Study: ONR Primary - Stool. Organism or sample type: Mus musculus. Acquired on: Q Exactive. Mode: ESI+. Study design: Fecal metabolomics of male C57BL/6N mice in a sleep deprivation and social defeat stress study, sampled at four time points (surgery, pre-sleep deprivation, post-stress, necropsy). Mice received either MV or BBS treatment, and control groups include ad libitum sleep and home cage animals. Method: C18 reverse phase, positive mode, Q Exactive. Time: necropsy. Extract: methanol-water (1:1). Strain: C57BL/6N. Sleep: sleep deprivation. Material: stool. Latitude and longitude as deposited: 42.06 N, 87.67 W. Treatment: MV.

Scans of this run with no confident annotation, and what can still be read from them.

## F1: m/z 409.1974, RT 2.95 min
70.066 | 178 "C4H8N+"
72.081 | 137 "C4H10N+"
84.081 | 201 "C5H10N+"
86.060 | 126 "C4H8NO+"
86.096 | 305 "C5H12N+"
98.060 | 82 "C5H8NO+"
116.071 | 134 "C5H10NO2+"
120.081 | 285 "C8H10N+"
132.080 | 50 "C9H10N+"
140.107 | 1000 "C8H14NO+"
166.086 | 146 "C9H12NO2+"
174.091 | 105 "C11H12NO+"
196.096 | 71 "C10H14NO3+"
198.113 | 96 "C10H16NO3+"
200.127 | 68
231.114 | 50
234.112 | 385 "C13H16NO3+ (loss of C7H13NO4)"
244.117 | 53 "C11H18NO5+ (loss of C9H11NO2)"
252.123 | 145 "C13H18NO4+ (loss of C7H11NO3)"
262.107 | 191 "C14H16NO4+ (loss of C6H13NO3)"
273.159 | 311 "C16H21N2O2+ (loss of C4H8O5)"
280.117 | 349
Result: Best ion formula, uncertain: C20H29N2O7+.

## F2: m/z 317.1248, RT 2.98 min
70.065 | 65 "C4H8N+"
81.070 | 47 "C6H9+"
82.065 | 28
84.081 | 131 "C5H10N+"
86.097 | 71 "C5H12N+"
98.097 | 47 "C6H12N+"
130.086 | 71 "C6H12NO2+ (loss of C9H5N3O2)"
158.118 | 168
159.092 | 44 "C10H11N2+ (loss of C5H6N2O4)"
198.102 | 60 "C12H12N3+ (loss of C3H5NO4)"
200.165 | 27
214.097 | 130 "C12H12N3O+ (loss of C3H5NO3)"
228.113 | 183 "C13H14N3O+ (loss of C2H3NO3)"
268.095 | 57
271.108 | 153
271.205 | 25
274.119 | 144 "C14H16N3O3+ (loss of HNCO)"
285.098 | 99 "C14H13N4O3+ (loss of CH4O)"
299.113 | 1000 "C15H15N4O3+ (loss of H2O)"
299.202 | 26
300.117 | 66
317.121 | 43 "C15H17N4O4+ precursor"
Result: Best ion formula, uncertain: C15H17N4O4+. This scan alone may not settle the call.

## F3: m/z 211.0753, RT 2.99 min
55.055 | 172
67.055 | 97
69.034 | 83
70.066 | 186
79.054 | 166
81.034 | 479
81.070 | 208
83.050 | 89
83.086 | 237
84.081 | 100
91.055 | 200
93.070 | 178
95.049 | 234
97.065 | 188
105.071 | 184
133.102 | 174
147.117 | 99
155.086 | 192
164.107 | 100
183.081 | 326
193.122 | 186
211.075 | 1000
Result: Precursor loses CO to 183.081. By mass alone: 164.107 C10H14NO+, 155.086 C12H11+, 133.102 C10H13+, 105.071 C8H9+, 97.065 C6H9O+, 91.055 C7H7+, 84.081 C5H10N+, 83.086 C6H11+, 81.070 C6H9+, 79.054 C6H7+, 70.066 C4H8N+, 69.034 C4H5O+, 67.055 C5H7+, 55.055 C4H7+. Possible markers: 91.055 (benzyl or tropylium), 84.081 (lysine or pipecolate immonium), 70.066 (proline immonium). Formula: undetermined. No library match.

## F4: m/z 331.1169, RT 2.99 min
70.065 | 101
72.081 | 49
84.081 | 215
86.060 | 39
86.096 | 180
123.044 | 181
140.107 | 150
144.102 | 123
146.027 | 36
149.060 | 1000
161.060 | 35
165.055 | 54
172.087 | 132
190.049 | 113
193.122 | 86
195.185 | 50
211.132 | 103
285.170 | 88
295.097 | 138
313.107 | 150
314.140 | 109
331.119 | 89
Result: Precursor loses H2O to 313.107, 2 H2O to 295.097. By mass alone: 172.087 C10H10N3+, 144.102 C7H14NO2+, 140.107 C8H14NO+, 86.096 C5H12N+, 84.081 C5H10N+, 70.065 C4H8N+. Possible markers: 86.096 (leucine or isoleucine immonium), 84.081 (lysine or pipecolate immonium). Formula: undetermined. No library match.

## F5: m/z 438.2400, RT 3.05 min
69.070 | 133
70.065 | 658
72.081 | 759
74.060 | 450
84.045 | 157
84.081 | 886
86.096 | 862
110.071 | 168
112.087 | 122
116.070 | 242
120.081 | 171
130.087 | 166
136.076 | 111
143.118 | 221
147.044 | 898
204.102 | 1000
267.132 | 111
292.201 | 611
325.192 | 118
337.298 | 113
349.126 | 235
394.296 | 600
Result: By mass alone: 143.118 C7H15N2O+, 136.076 C8H10NO+, 130.087 C6H12NO2+, 120.081 C8H10N+, 116.070 C5H10NO2+, 112.087 C5H10N3+, 110.071 C5H8N3+, 86.096 C5H12N+, 84.081 C5H10N+, 84.045 C4H6NO+, 74.060 C3H8NO+, 72.081 C4H10N+, 70.065 C4H8N+, 69.070 C5H9+. Possible markers: 120.081 (phenylalanine immonium), 110.071 (histidine immonium), 86.096 (leucine or isoleucine immonium). Formula: undetermined. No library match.

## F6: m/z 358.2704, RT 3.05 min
69.070 | 23
72.081 | 22
84.081 | 34
86.096 | 1000 "C5H12N+"
118.086 | 30
199.180 | 388 "C11H23N2O+ (loss of C7H13NO3)"
200.183 | 22
227.175 | 115 "C12H23N2O2+ (loss of C6H13NO2)"
245.186 | 44 "C12H25N2O3+ (loss of C6H11NO)"
270.205 | 40 "C15H28NO3+ (loss of C3H8N2O)"
Result: Ion C18H36N3O4+, likely [M+H]+ of C18H35N3O4; structure open.
Candidates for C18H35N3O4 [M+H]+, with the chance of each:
- 0.15 Leu-leu-leu, CC(C)CC(N)C(=O)NC(CC(C)C)C(=O)NC(CC(C)C)C(=O)O
- 0.04 Ile-Ile-Ile, CCC(C)C(N)C(=O)NC(C(=O)NC(C(=O)O)C(C)CC)C(C)CC
- 0.81 something else

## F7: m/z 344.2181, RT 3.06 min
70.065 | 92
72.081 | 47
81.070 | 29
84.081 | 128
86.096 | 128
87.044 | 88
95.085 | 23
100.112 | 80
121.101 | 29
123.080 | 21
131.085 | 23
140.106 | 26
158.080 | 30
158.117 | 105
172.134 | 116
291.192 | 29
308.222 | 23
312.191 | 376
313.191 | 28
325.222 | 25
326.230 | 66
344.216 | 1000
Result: By mass alone: 172.134 C9H18NO2+, 131.085 C10H11+, 121.101 C9H13+, 100.112 C6H14N+, 95.085 C7H11+, 87.044 C4H7O2+, 86.096 C5H12N+, 84.081 C5H10N+, 81.070 C6H9+, 72.081 C4H10N+, 70.065 C4H8N+. Possible markers: 86.096 (leucine or isoleucine immonium), 84.081 (lysine or pipecolate immonium), 70.065 (proline immonium). Tentative formulas, best first: C16H30N3O5+ 0.46. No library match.

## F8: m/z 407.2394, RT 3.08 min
70.066 | 138 "C4H8N+"
84.081 | 156 "C5H10N+"
86.097 | 659 "C5H12N+"
96.045 | 41 "C5H6NO+"
104.071 | 125 "C4H10NO2+"
116.071 | 56 "C5H10NO2+"
120.081 | 184 "C8H10N+"
128.108 | 50 "C7H14NO+"
129.102 | 50 "C6H13N2O+"
136.076 | 48 "C8H10NO+"
164.107 | 317 "C10H14NO+"
194.118 | 43 "C11H16NO2+"
210.112 | 335 "C11H16NO3+ (loss of C7H19NO5)"
212.129 | 128 "C11H18NO3+ (loss of C7H17NO5)"
230.138 | 98 "C11H20NO4+ (loss of C7H15NO4)"
245.188 | 36
277.193 | 49
323.196 | 1000 "C17H27N2O4+ (loss of CH8O4)"
324.201 | 52
353.210 | 130
371.217 | 240 "C18H31N2O6+ (loss of 2 H2O)"
389.230 | 37
Result: Best ion formula, uncertain: C18H35N2O8+.

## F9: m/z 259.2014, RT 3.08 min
67.055 | 25
69.070 | 87 "C5H9+ (loss of C8H18N2O3)"
70.065 | 24
72.081 | 22
84.081 | 95 "C5H10N+ (loss of C8H17NO3)"
86.096 | 1000 "C5H12N+ (loss of C8H15NO3)"
110.071 | 23
145.101 | 22
146.025 | 21
146.118 | 284 "C7H16NO2+ (loss of C6H11NO)"
149.905 | 20
154.122 | 154 "C9H16NO+ (loss of C4H11NO2)"
159.118 | 22
180.138 | 34
223.144 | 496
241.155 | 183
259.204 | 33 "C13H27N2O3+ precursor"
Result: Likely Leu-leu-ome, COC(=O)C(CC(C)C)NC(=O)C(N)CC(C)C or a close isomer (C13H26N2O3, [M+H]+). Class: Carboxylic acids and derivatives.
Candidates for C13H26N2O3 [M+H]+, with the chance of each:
- 0.47 Leu-leu-ome, COC(=O)C(CC(C)C)NC(=O)C(N)CC(C)C
- 0.53 something else

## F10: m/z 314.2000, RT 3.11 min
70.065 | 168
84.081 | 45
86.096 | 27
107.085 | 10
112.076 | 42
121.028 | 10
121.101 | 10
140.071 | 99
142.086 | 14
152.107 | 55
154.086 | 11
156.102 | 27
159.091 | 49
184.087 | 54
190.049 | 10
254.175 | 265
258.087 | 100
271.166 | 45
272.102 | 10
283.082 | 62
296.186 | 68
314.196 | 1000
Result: By mass alone: 152.107 C9H14NO+, 112.076 C6H10NO+, 86.096 C5H12N+, 84.081 C5H10N+, 70.065 C4H8N+. Possible markers: 84.081 (lysine or pipecolate immonium), 70.065 (proline immonium). Formula: undetermined. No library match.

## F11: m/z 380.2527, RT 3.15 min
70.066 | 35 "C4H8N+"
72.081 | 177 "C4H10N+"
83.050 | 26 "C5H7O+"
84.081 | 101 "C5H10N+"
86.097 | 235 "C5H12N+"
87.100 | 26
110.071 | 33 "C5H8N3+"
120.081 | 112 "C8H10N+"
121.101 | 25 "C9H13+"
130.086 | 33 "C6H12NO2+"
137.046 | 50
149.095 | 28
154.084 | 200 "C6H13NNaO2+"
164.069 | 34 "C7H11NNaO2+"
177.055 | 29 "C10H9O3+"
185.166 | 41 "C10H21N2O+ (loss of C8H14NNaO3)"
186.168 | 35
201.074 | 26
267.168 | 371 "C12H24N2NaO3+ (loss of C6H11NO)"
268.172 | 36
362.197 | 51
380.252 | 1000 "C18H35N3NaO4+ precursor"
Result: Ion C18H35N3NaO4+, likely [M+Na]+ of C18H35N3O4; structure open.

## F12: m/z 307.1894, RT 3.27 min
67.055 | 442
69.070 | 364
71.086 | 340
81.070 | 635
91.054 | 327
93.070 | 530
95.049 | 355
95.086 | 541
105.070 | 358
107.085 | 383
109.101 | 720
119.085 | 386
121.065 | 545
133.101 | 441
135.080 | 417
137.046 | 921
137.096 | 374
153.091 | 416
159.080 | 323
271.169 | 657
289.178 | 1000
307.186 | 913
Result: Precursor loses H2O to 289.178, 2 H2O to 271.169. By mass alone: 137.096 C9H13O+, 137.046 C5H5N4O+, 135.080 C9H11O+, 133.101 C10H13+, 121.065 C8H9O+, 119.085 C9H11+, 109.101 C8H13+, 107.085 C8H11+, 105.070 C8H9+, 95.086 C7H11+, 95.049 C6H7O+, 93.070 C7H9+, 91.054 C7H7+, 81.070 C6H9+, 71.086 C5H11+, 69.070 C5H9+, 67.055 C5H7+. Possible markers: 91.054 (benzyl or tropylium). Formula: undetermined. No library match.

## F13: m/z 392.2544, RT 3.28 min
69.070 | 36
70.066 | 201 "C4H8N+"
81.034 | 42 "C5H5O+"
84.081 | 171 "C5H10N+"
86.097 | 1000 "C5H12N+"
93.070 | 38
116.071 | 36
120.081 | 178 "C8H10N+"
121.101 | 35
129.102 | 36
130.086 | 35
132.029 | 41 "C4H6NO4+"
133.101 | 37
199.180 | 358 "C11H23N2O+ (loss of C10H11NO3)"
227.175 | 41 "C12H23N2O2+ (loss of C9H11NO2)"
235.076 | 35
264.198 | 51
303.120 | 44
351.039 | 41
374.201 | 69
374.251 | 47
392.257 | 137 "C21H34N3O4+ precursor"
Result: [M+H]+ of C21H33N3O4; a weak lead is Leu-Leu-Phe, CC(C)CC(N)C(=O)NC(CC(C)C)C(=O)NC(Cc1ccccc1)C(=O)O or something close to it. Class: Polypeptides.
Candidates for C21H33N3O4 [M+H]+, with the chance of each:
- 0.20 Leu-Leu-Phe, CC(C)CC(N)C(=O)NC(CC(C)C)C(=O)NC(Cc1ccccc1)C(=O)O
- 0.05 Ile-Leu-Phe, CCC(C)C(N)C(=O)NC(CC(C)C)C(=O)NC(Cc1ccccc1)C(=O)O
- 0.05 Leu-Ile-Phe, CCC(C)C(NC(=O)C(N)CC(C)C)C(=O)NC(Cc1ccccc1)C(=O)O
- 0.04 Ile-Ile-Phe, CCC(C)C(N)C(=O)NC(C(=O)NC(Cc1ccccc1)C(=O)O)C(C)CC
- 0.66 something else

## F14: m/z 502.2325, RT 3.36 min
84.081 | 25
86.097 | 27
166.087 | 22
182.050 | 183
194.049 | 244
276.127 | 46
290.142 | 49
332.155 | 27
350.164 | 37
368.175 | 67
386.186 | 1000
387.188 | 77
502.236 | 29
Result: Formula: undetermined. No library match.

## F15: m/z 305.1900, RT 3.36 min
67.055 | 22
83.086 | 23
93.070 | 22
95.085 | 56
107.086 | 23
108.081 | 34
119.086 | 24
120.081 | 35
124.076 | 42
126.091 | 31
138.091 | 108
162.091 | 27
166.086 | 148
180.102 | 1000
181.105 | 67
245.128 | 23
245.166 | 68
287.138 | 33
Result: By mass alone: 95.085 C7H11+. Formula: undetermined. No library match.

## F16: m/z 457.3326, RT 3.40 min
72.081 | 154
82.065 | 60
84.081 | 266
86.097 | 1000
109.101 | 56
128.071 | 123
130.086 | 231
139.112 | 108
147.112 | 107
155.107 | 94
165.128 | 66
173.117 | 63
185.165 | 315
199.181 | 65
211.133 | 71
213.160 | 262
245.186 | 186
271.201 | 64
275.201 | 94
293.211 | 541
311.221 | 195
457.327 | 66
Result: By mass alone: 173.117 C9H17O3+, 165.128 C11H17O+, 155.107 C9H15O2+, 139.112 C9H15O+, 130.086 C6H12NO2+, 128.071 C6H10NO2+, 109.101 C8H13+, 86.097 C5H12N+, 84.081 C5H10N+, 82.065 C5H8N+, 72.081 C4H10N+. Possible markers: 86.097 (leucine or isoleucine immonium), 84.081 (lysine or pipecolate immonium). Formula: undetermined. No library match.

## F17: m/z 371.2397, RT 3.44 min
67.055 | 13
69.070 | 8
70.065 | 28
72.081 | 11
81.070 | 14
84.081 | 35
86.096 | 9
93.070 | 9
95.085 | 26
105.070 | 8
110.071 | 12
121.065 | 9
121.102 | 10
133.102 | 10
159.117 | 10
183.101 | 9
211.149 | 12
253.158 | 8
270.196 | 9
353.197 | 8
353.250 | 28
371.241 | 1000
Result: By mass alone: 159.117 C12H15+, 133.102 C10H13+, 121.102 C9H13+, 121.065 C8H9O+, 110.071 C5H8N3+, 105.070 C8H9+, 95.085 C7H11+, 93.070 C7H9+, 86.096 C5H12N+, 84.081 C5H10N+, 81.070 C6H9+, 72.081 C4H10N+, 70.065 C4H8N+, 69.070 C5H9+, 67.055 C5H7+. Possible markers: 110.071 (histidine immonium), 86.096 (leucine or isoleucine immonium), 84.081 (lysine or pipecolate immonium). Formula: undetermined. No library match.

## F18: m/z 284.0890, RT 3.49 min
60.045 | 14 "C2H6NO+"
69.070 | 32 "C5H9+"
70.065 | 19 "C4H8N+"
81.070 | 16 "C6H9+"
82.065 | 22 "C5H8N+"
84.081 | 95 "C5H10N+"
86.096 | 25
93.070 | 17 "C7H9+ (loss of C7H6NNaO4)"
94.994 | 17
99.080 | 23 "C6H11O+ (loss of C8H4NNaO3)"
110.030 | 19
113.035 | 32
124.075 | 33 "C7H10NO+ (loss of C7H5NaO3)"
136.037 | 165 "C5H7NNaO2+ (loss of C9H8O2)"
220.050 | 19
237.161 | 23
266.175 | 75
284.089 | 1000 "C14H15NNaO4+ precursor"
Result: Best ion formula, uncertain: C14H15NNaO4+. Another ion of the same compound would help confirm this.

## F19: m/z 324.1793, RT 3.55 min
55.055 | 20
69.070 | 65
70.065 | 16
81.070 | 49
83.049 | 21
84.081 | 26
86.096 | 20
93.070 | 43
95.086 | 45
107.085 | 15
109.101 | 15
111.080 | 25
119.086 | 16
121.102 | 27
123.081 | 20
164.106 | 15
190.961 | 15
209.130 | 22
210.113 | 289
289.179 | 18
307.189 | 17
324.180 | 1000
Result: By mass alone: 123.081 C8H11O+, 121.102 C9H13+, 119.086 C9H11+, 109.101 C8H13+, 107.085 C8H11+, 95.086 C7H11+, 93.070 C7H9+, 86.096 C5H12N+, 84.081 C5H10N+, 83.049 C5H7O+, 81.070 C6H9+, 70.065 C4H8N+, 69.070 C5H9+, 55.055 C4H7+. Tentative formulas, best first: C17H26NO5+ 0.28. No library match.

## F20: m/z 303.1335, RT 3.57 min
81.070 | 50 "C6H9+"
84.081 | 61 "C5H10N+"
86.097 | 105 "C5H12N+"
93.070 | 29
105.070 | 34
109.101 | 26
120.081 | 414 "C8H10N+ (loss of C8H9NO4)"
124.076 | 55 "C7H10NO+ (loss of C9H9NO3)"
137.023 | 448 "C7H5O3+ (loss of C9H14N2O)"
180.102 | 179 "C10H14NO2+ (loss of C6H5NO2)"
188.144 | 61 "C13H18N+ (loss of C3HNO4)"
216.139 | 32
229.134 | 186 "C14H17N2O+ (loss of C2H2O3)"
233.166 | 33
243.113 | 86 "C14H15N2O2+ (loss of C2H4O2)"
257.128 | 1000 "C15H17N2O2+ (loss of CH2O2)"
258.133 | 62
259.144 | 27
261.159 | 298
262.164 | 91
285.122 | 224 "C16H17N2O3+ (loss of H2O)"
303.133 | 113 "C16H19N2O4+ precursor"
Result: Composition C16H19N2O4+; not identified further. This scan alone may not settle the call.

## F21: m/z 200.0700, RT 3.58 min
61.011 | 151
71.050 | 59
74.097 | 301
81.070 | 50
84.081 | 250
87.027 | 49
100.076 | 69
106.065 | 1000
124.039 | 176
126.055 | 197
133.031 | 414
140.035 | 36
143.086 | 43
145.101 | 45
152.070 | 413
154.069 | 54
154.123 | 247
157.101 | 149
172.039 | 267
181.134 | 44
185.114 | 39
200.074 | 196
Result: Precursor loses C2H4 to 172.039. By mass alone: 126.055 C6H8NO2+, 124.039 C6H6NO2+, 106.065 C7H8N+, 74.097 C4H12N+, 71.050 C4H7O+. Formula: undetermined. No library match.

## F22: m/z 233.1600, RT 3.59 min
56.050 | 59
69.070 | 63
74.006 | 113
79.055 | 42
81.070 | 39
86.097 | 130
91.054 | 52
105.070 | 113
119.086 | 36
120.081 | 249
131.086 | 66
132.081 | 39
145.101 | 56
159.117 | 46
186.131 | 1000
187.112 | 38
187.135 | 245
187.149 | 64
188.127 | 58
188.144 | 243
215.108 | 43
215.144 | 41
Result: By mass alone: 86.097 C5H12N+, 56.050 C3H6N+. Formula: undetermined. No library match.
